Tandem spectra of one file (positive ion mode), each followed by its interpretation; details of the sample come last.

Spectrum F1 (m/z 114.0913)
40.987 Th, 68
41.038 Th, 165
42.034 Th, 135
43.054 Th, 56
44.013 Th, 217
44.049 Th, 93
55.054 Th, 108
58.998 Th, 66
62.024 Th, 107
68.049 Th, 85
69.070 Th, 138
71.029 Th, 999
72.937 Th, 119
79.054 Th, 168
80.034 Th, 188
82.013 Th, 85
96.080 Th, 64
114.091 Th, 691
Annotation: The ion is C6H12NO+. The spectrum may be mixed. It comes off at 373 s. Energy setting: 35.

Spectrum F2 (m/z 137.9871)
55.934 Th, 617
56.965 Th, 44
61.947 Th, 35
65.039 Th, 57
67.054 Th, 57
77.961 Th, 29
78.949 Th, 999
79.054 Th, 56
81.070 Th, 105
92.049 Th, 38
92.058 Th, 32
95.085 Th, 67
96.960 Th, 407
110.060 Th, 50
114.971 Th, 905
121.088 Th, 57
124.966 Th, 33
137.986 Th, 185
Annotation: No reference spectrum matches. No formula scored well. It comes off at 376 s. Energy setting: 35.

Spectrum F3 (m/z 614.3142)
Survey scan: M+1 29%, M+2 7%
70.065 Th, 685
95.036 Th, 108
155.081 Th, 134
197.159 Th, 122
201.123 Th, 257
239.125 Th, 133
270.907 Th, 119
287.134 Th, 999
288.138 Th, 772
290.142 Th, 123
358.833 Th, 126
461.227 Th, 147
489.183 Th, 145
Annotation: Likely formula C26H43N7O10 ([M+H]+, ion C26H44N7O10+). Class: Carboxylic acids and derivatives. A better scan would help confirm this. It comes off at 374 s. Energy setting: 35.
Assigned peaks: 70.065 C4H8N+ | 155.081 C7H11N2O2+ | 201.123 C9H17N2O3+ | 239.125 C11H17N3O3+• | 287.134 C11H19N4O5+ | 288.138 C20H18NO+

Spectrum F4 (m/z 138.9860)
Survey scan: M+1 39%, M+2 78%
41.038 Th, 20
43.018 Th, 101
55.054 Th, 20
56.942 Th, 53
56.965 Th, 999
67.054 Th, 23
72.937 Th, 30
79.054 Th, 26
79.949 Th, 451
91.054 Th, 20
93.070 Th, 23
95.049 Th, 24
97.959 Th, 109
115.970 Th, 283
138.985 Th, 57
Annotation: Reads as inorganic or metal-containing ion. It comes off at 373 s. Energy setting: 35.

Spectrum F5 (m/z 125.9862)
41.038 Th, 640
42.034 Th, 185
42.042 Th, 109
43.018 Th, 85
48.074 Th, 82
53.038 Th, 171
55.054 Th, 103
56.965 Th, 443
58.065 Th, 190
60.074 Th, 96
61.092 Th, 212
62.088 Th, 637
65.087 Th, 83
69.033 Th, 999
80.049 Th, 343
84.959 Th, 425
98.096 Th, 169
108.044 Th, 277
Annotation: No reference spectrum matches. No formula scored well. The spectrum may be mixed. It comes off at 378 s. Energy setting: 35.

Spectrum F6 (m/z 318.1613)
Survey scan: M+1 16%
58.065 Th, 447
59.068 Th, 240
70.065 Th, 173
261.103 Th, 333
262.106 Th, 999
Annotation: Tentative composition C17H21FN3O2+. May be an in-source fragment. Some main peaks are unassigned, so the spectrum may be mixed. It comes off at 377 s. Energy setting: 35.

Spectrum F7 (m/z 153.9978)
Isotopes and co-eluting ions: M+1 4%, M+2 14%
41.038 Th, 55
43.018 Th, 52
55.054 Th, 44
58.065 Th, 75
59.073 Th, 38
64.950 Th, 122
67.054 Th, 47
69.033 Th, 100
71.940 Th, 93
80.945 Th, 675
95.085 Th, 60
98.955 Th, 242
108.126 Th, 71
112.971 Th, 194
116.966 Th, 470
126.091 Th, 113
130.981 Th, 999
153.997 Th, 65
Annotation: Reads as inorganic or metal-containing ion. It comes off at 374 s. Energy setting: 35.

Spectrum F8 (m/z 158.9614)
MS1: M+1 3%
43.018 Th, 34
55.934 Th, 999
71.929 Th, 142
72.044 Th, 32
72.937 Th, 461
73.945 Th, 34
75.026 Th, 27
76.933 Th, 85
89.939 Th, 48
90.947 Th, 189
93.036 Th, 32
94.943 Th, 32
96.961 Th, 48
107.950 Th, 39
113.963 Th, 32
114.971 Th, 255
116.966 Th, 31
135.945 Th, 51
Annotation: Reads as inorganic or metal-containing ion. It comes off at 375 s. Energy setting: 35.

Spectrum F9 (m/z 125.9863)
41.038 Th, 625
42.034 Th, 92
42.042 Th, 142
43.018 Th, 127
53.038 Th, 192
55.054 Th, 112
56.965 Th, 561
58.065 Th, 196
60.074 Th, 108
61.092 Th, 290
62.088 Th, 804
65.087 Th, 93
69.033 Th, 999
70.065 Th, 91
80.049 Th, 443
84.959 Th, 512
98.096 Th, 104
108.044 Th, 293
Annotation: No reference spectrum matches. No formula scored well. The spectrum may be mixed. It comes off at 374 s. Energy setting: 35.

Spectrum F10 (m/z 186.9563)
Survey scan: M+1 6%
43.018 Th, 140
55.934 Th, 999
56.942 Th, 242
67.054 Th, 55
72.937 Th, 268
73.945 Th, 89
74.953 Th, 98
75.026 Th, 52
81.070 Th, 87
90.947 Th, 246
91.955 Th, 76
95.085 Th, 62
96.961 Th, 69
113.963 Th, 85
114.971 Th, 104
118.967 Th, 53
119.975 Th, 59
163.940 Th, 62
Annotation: Reads as inorganic or metal-containing ion. It comes off at 373 s. Energy setting: 35.

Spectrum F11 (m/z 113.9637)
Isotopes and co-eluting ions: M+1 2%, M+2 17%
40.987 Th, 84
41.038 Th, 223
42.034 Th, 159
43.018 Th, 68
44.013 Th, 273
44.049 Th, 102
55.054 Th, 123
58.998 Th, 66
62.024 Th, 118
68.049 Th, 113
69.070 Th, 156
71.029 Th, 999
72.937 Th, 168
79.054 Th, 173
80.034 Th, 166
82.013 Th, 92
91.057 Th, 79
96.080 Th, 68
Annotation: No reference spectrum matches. No formula scored well. It comes off at 375 s. Energy setting: 35.

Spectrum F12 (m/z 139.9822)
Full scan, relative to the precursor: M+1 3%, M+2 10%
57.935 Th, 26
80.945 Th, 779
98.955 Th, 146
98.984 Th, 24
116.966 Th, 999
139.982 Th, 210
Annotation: Reads as inorganic or metal-containing ion. It comes off at 376 s. Energy setting: 35.

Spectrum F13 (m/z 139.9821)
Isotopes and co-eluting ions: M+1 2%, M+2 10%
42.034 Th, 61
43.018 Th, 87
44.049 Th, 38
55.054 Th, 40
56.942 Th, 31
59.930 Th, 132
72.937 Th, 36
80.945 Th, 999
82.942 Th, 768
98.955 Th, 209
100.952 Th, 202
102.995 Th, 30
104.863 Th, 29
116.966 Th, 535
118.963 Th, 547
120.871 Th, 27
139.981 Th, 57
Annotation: Reads as inorganic or metal-containing ion. It comes off at 373 s. Energy setting: 35.

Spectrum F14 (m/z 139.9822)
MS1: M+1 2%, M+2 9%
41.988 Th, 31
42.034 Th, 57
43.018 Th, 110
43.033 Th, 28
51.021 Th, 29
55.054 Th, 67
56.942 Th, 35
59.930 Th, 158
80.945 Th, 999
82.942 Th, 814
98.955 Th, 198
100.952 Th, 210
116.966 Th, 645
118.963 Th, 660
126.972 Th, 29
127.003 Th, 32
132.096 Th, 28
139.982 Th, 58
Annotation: Reads as inorganic or metal-containing ion. It comes off at 377 s. Energy setting: 35.

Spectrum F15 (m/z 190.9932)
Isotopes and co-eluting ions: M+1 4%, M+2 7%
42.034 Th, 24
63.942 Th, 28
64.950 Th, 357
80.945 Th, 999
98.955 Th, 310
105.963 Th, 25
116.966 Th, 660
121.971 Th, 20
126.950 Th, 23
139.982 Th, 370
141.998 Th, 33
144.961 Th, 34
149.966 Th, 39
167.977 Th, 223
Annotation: Reads as inorganic or metal-containing ion. It comes off at 376 s. Energy setting: 35.

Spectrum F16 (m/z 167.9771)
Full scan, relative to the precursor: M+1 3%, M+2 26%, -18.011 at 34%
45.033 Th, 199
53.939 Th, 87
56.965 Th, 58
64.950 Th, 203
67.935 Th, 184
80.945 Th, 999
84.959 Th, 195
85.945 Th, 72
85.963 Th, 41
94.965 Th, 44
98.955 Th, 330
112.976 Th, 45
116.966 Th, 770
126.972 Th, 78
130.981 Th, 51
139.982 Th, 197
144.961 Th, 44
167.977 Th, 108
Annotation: Reads as inorganic or metal-containing ion. It comes off at 375 s. Energy setting: 35.

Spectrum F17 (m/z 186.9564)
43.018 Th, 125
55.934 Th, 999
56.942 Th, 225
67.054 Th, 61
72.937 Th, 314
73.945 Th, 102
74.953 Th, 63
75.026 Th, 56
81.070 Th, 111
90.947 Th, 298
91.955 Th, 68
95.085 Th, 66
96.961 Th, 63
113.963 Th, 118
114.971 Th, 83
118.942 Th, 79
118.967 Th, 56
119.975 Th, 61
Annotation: Reads as inorganic or metal-containing ion. It comes off at 377 s. Energy setting: 35.

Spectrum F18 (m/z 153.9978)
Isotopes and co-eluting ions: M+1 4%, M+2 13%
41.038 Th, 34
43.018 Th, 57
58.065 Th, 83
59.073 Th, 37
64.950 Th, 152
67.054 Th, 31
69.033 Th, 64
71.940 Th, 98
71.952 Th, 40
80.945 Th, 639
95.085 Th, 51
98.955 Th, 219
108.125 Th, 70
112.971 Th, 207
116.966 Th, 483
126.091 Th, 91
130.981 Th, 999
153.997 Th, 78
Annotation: Reads as inorganic or metal-containing ion. It comes off at 378 s. Energy setting: 35.

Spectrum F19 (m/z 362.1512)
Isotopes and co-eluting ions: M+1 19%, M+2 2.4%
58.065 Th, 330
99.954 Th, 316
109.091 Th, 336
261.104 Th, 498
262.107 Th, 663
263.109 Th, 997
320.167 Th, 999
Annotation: Tentative composition C18H21FN3O4+. It comes off at 377 s. Energy setting: 35.

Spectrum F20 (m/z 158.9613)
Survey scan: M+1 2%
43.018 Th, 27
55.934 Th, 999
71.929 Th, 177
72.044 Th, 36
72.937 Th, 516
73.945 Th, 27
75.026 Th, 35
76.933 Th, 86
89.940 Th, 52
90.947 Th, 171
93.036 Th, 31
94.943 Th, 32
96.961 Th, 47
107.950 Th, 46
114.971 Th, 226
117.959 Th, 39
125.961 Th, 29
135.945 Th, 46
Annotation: Reads as inorganic or metal-containing ion. It comes off at 378 s. Energy setting: 35.

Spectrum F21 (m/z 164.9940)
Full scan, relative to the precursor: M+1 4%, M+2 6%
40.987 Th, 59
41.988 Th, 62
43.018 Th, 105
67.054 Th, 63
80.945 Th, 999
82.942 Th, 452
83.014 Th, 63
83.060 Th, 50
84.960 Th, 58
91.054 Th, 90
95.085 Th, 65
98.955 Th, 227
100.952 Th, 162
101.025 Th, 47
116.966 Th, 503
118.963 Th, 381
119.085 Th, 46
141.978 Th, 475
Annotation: Reads as inorganic or metal-containing ion. It comes off at 375 s. Energy setting: 35.

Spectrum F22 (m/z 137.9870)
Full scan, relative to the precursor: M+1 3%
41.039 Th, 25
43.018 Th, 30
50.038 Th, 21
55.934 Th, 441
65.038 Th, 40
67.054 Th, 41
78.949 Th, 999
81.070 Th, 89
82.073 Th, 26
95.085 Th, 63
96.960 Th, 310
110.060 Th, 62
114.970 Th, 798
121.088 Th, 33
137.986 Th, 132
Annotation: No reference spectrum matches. No formula scored well. It comes off at 372 s. Energy setting: 35.

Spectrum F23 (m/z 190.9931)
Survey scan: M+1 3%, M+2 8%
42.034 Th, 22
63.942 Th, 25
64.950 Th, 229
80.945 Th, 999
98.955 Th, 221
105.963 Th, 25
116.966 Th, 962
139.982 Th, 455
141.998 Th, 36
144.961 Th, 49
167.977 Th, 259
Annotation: Reads as inorganic or metal-containing ion. It comes off at 373 s. Energy setting: 35.

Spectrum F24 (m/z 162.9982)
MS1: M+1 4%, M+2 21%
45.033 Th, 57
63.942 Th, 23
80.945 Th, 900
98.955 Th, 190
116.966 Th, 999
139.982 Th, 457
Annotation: Reads as inorganic or metal-containing ion. It comes off at 373 s. Energy setting: 35.

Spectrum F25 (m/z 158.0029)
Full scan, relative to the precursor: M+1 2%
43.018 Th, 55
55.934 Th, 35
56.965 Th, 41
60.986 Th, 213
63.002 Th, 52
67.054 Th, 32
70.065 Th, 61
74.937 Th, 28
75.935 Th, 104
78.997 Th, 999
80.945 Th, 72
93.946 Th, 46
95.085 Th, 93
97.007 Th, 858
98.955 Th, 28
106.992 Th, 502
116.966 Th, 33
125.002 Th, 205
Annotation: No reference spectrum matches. No formula scored well. Small ions: 43.018 C2H3O+. It comes off at 375 s. Energy setting: 35.

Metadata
Species: Homo sapiens
MS platform: Thermo Orbitrap Fusion Lumos Tribrid
Sample metadata: method: reversed-phase positive; time: day 28 after CAR T infusion; treatment: CD19 CAR T cell therapy; material: bone marrow serum; clinical group: leukemia, long-term responder to CD19 CAR T therapy; outcome: Long-term responders
Data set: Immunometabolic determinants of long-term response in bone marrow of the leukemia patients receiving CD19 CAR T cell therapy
